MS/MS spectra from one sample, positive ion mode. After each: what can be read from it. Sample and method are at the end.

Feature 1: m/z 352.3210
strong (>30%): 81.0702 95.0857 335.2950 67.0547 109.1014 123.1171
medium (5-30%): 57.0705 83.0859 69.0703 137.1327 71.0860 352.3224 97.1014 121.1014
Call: A weak lead: FA 22:3, C22H38O2, [M+NH4]+. Eluted at 2.6 min.

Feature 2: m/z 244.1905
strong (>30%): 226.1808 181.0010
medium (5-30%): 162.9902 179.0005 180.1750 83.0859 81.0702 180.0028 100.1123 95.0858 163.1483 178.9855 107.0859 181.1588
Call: Tentatively N-Undecanoylglycine, CCCCCCCCCCC(=O)NCC(=O)O or a related isomer (C13H25NO3, [M+H]+). Eluted at 2.6 min.
Possible structures for C13H25NO3 [M+H]+ (probability): N-Undecanoylglycine, CCCCCCCCCCC(=O)NCC(=O)O, p=0.43; other, p=0.57

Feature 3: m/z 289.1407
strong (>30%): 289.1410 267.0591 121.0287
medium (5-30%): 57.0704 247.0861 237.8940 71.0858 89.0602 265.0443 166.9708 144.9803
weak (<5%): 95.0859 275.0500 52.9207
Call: Ion formula probably C15H22NaO4+. Eluted at 2.6 min.

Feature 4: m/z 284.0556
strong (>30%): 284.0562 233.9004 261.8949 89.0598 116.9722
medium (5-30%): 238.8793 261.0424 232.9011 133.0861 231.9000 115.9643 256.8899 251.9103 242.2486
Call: Fragments with one fitting formula: 89.0598 C4H9O2+. Eluted at 2.7 min.

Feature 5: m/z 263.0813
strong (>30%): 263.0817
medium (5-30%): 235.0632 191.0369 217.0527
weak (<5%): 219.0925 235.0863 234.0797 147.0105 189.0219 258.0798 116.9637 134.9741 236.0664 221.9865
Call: C16H11N2O2+; most likely C16H10N2O2 as [M+H]+. No structure assigned. Eluted at 2.7 min.

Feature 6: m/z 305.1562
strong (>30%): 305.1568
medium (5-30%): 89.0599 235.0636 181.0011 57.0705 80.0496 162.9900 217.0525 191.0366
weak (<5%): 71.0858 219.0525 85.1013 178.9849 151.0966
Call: Fragments with one fitting formula: 89.0599 C4H9O2+, 85.1013 C6H13+, 80.0496 C5H6N+, 71.0858 C5H11+, 57.0705 C4H9+. Eluted at 2.7 min.

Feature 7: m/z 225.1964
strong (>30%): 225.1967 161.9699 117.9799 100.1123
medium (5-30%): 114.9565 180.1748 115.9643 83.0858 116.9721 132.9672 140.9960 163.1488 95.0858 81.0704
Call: Ion formula C13H25N2O+; adduct and structure open. Much of the strong signal is not assigned to this ion. Eluted at 2.7 min.

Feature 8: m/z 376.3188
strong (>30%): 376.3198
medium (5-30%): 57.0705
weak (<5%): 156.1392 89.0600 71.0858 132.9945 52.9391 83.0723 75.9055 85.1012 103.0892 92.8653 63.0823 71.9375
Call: Ranked ion formulas (unconfirmed): C24H42NO2+ 0.38. Fragments with one fitting formula: 156.1392 C9H18NO+, 89.0600 C4H9O2+, 85.1012 C6H13+, 71.0858 C5H11+, 57.0705 C4H9+. Eluted at 2.7 min.

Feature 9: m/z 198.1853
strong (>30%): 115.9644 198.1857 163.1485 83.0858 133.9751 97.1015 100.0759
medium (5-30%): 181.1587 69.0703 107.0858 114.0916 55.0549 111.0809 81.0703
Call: Ion formula C12H24NO+; adduct and structure open. Eluted at 2.7 min.

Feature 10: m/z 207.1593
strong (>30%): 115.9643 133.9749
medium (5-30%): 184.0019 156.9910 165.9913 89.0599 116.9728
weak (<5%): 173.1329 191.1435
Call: Ion formula probably C10H23O4+. The call may need more than this one scan. Much of the strong signal is not assigned to this ion. Eluted at 2.7 min.

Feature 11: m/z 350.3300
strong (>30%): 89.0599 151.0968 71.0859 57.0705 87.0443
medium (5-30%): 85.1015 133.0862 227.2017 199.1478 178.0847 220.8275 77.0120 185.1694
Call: Fragments with one fitting formula: 89.0599 C4H9O2+, 87.0443 C4H7O2+, 85.1015 C6H13+, 71.0859 C5H11+, 57.0705 C4H9+. Eluted at 2.7 min.

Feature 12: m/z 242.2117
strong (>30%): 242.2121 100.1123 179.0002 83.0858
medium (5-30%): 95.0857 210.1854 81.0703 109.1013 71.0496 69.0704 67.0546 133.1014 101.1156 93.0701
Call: C14H28NO2+; most likely C14H27NO2 as [M+H]+. No structure assigned. Eluted at 2.8 min.
Possible structures for C14H27NO2 [M+H]+ (probability): methyl (Z)-13-aminotridec-8-enoate, COC(=O)CCCCCCC=CCCCCN, p=0.40; 14-aminotetradec-9-enoic acid, NCCCCC=CCCCCCCCC(=O)O, p=0.05; other, p=0.55

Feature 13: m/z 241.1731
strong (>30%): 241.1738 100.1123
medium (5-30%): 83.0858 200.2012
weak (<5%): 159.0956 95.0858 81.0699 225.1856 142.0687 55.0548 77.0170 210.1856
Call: Likely N,N'-Dicyclohexylthiourea, S=C(NC1CCCCC1)NC1CCCCC1 or a close isomer (C13H24N2S, [M+H]+). Class: Thioureas. Eluted at 2.8 min.
Possible structures for C13H24N2S [M+H]+ (probability): N,N'-Dicyclohexylthiourea, S=C(NC1CCCCC1)NC1CCCCC1, p=0.44; other, p=0.56

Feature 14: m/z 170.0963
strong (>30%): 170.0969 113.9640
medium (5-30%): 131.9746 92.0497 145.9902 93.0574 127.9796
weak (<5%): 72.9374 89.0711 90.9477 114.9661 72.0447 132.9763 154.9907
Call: Ion formula probably C12H12N+. Eluted at 2.8 min.

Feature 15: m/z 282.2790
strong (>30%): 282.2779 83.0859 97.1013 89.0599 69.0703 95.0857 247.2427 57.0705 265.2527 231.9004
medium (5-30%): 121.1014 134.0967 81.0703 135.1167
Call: Ion formula C18H36NO+; adduct and structure open. Class: Fatty Acyls. Eluted at 2.8 min.

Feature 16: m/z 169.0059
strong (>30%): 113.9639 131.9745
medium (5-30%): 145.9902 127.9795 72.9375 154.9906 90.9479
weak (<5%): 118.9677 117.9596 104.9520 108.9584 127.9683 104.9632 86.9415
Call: Reads as iron adduct ion (FeC5H9N2O+). Eluted at 2.8 min.

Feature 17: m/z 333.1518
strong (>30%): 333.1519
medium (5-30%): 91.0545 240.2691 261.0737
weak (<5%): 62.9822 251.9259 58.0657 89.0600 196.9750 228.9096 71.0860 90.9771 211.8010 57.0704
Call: Fragments with one fitting formula: 91.0545 C7H7+, 89.0600 C4H9O2+, 71.0860 C5H11+, 58.0657 C3H8N+, 57.0704 C4H9+. Eluted at 2.9 min.

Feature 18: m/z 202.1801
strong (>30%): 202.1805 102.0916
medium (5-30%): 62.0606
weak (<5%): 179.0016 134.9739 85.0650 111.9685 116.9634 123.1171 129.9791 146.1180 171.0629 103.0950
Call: [M+H]+ of C11H23NO2, probably 4-Hydroxy-1-(2-hydroxyethyl)-2,2,6,6-tetramethylpiperidine, CC1(C)CC(O)CC(C)(C)N1CCO. Class: Piperidines. Eluted at 2.9 min.
Possible structures for C11H23NO2 [M+H]+ (probability): 4-Hydroxy-1-(2-hydroxyethyl)-2,2,6,6-tetramethylpiperidine, CC1(C)CC(O)CC(C)(C)N1CCO, p=0.77; 1-(2-hydroxyethyl)-2,2,5,6-tetramethylpiperidin-4-ol, CC1C(O)CC(C)(C)N(CCO)C1C, p=0.04; 1-(2-hydroxyethyl)-2,2,5,5-tetramethylpiperidin-4-ol, CC1(C)CN(CCO)C(C)(C)CC1O, p=0.04; other, p=0.15

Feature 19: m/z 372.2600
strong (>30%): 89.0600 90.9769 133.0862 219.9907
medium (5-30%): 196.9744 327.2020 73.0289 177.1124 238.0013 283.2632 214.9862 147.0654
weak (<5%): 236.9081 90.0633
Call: Precursor loses C2H7N to 327.2020. Fragments with one fitting formula: 89.0600 C4H9O2+, 73.0289 C3H5O2+. Eluted at 2.9 min.

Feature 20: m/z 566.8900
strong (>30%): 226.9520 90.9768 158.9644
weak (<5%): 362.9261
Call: Reads as inorganic or metal-containing ion. Eluted at 2.9 min.

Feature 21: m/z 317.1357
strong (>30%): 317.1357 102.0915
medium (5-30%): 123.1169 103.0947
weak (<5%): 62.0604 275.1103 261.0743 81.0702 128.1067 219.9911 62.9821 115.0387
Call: Fragments with one fitting formula: 123.1169 C9H15+, 81.0702 C6H9+, 62.0604 C2H8NO+. Eluted at 2.9 min.

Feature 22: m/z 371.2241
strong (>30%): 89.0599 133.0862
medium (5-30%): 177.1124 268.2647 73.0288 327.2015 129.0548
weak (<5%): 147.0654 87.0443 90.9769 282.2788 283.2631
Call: Ranked ion formulas (unconfirmed): C20H35O4S+ 0.11. Fragments with one fitting formula: 89.0599 C4H9O2+, 73.0288 C3H5O2+. Eluted at 2.9 min.

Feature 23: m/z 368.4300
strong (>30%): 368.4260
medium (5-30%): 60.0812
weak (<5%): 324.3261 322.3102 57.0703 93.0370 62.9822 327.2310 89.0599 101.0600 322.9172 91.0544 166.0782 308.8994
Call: Fragments with one fitting formula: 91.0544 C7H7+, 89.0599 C4H9O2+, 60.0812 C3H10N+, 57.0703 C4H9+. Eluted at 2.9 min.

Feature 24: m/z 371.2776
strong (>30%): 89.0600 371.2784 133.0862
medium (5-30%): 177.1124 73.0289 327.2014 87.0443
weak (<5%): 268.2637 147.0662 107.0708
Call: C19H40NaO5+; most likely C19H40O5 as [M+Na]+. No structure assigned. Eluted at 3.0 min.
Possible structures for C19H40O5 [M+Na]+ (probability): 3-(2-hydroxy-3-tridecoxypropoxy)propane-1,2-diol, CCCCCCCCCCCCCOCC(O)COCC(O)CO, p=0.09; 2-[2-[2-(2-undecoxyethoxy)ethoxy]ethoxy]ethanol, CCCCCCCCCCCOCCOCCOCCOCCO, p=0.03; other, p=0.88

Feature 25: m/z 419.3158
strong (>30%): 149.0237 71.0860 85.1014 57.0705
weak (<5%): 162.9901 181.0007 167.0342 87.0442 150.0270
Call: C26H43O4+; most likely C26H42O4 as [M+H]+. No structure assigned. Class: Benzene and substituted derivatives. Eluted at 3.0 min.
Possible structures for C26H42O4 [M+H]+ (probability): Diisononyl phthalate, CC(C)CCCCCCOC(=O)c1ccccc1C(=O)OCCCCCCC(C)C, p=0.30; Bis(3,5,5-trimethylhexyl) phthalate, CC(CCOC(=O)c1ccccc1C(=O)OCCC(C)CC(C)(C)C)CC(C)(C)C, p=0.05; bis(2,4-dimethylheptyl) benzene-1,2-dicarboxylate, CCCC(C)CC(C)COC(=O)c1ccccc1C(=O)OCC(C)CC(C)CCC, p=0.03; other, p=0.62

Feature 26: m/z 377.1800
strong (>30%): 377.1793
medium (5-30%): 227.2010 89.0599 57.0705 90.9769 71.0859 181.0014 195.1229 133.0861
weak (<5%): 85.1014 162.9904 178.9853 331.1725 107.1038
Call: Fragments with one fitting formula: 89.0599 C4H9O2+, 85.1014 C6H13+, 71.0859 C5H11+, 57.0705 C4H9+. Eluted at 3.0 min.

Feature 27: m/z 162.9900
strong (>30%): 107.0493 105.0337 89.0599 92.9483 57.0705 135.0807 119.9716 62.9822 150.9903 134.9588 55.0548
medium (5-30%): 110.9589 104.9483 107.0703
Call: Precursor loses C2H4 to 134.9588. Eluted at 3.0 min.

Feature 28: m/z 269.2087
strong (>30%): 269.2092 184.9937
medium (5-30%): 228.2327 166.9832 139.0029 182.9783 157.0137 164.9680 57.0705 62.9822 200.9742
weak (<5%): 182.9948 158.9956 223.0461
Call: Fragments with one fitting formula: 57.0705 C4H9+. Eluted at 3.0 min.

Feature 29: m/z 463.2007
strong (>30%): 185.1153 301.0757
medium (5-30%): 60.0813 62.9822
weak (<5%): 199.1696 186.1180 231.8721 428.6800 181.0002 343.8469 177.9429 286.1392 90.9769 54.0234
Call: Ranked ion formulas (unconfirmed): C22H31N4O5S+ 0.09. Fragments with one fitting formula: 60.0813 C3H10N+. Eluted at 3.0 min.

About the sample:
MS platform: Q Exactive
Run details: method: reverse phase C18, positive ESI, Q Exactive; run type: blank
Dataset: ABX 3D Mouse Plates 1-16
Tags: 3DMouse
